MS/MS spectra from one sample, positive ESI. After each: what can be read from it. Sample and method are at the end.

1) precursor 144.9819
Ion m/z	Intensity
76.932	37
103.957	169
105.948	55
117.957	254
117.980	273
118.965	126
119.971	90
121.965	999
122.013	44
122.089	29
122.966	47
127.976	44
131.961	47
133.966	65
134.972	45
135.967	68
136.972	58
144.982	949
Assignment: Reads as inorganic or metal-containing ion. Estimated probability 0.80. Eluted at 9.9 min.

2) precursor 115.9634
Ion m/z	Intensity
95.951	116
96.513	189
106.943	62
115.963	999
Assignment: Reads as inorganic or metal-containing ion. A better scan would help confirm this. Estimated probability 0.75. Eluted at 10.0 min.

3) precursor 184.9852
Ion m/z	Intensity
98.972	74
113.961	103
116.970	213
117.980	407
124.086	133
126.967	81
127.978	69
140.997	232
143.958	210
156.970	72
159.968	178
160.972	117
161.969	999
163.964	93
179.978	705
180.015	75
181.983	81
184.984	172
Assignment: Reads as inorganic or metal-containing ion. Estimated probability 0.80. Eluted at 10.0 min.

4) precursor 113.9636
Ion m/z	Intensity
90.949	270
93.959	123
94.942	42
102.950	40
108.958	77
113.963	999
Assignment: Reads as inorganic or metal-containing ion. A better scan would help confirm this. Estimated probability 0.75. Eluted at 10.0 min.

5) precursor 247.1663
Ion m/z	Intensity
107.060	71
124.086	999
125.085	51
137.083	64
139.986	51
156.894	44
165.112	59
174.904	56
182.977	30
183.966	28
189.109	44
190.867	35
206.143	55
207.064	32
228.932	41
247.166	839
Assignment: Ion formula C12H19N6+; adduct and structure open. A better scan would help confirm this. Estimated probability 0.97. Eluted at 10.0 min.
Assigned peaks: m/z 247.166 C12H19N6+ (precursor); m/z 137.083 C6H9N4+; m/z 124.086 C6H10N3+; m/z 107.060 C6H7N2+

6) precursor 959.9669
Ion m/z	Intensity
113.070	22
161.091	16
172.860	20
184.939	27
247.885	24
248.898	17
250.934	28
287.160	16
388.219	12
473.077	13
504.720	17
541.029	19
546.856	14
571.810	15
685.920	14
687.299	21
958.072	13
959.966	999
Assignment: Low-mass fragments fit 161.091 C6H13N2O3+, 113.070 C5H9N2O+. Eluted at 10.0 min.

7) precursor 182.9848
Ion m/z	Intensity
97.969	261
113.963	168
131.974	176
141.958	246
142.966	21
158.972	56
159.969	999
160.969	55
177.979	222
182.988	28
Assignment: Reads as inorganic or metal-containing ion. Estimated probability 0.80. Eluted at 10.0 min.

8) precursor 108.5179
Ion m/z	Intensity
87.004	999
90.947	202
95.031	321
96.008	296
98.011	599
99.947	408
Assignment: Reads as inorganic or metal-containing ion. A better scan would help confirm this. Estimated probability 0.77. Eluted at 10.0 min.

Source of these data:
MS platform: maXis
Sample metadata: run type: blank
Project: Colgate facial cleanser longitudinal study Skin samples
